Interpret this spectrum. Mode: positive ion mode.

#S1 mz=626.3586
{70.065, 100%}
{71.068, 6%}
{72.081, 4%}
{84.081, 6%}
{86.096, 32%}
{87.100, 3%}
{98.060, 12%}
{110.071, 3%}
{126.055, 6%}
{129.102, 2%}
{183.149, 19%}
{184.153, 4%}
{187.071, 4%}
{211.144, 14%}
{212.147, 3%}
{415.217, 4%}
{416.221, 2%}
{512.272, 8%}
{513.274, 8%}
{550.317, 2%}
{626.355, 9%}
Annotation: C29H49N6O9+; most likely C29H48N6O9 as [M+H]+. No structure assigned. The selected precursor is its M+1 isotope peak. Retention 243 s.

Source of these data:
Organism: Mus musculus
Mass spectrometer: Q Exactive
Genotype: Baat knockout
Material: ileum
Extract: 70% methanol
Project: BAAT knockout mouse metabolome
Keywords: Mouse, bile acid, BAAT
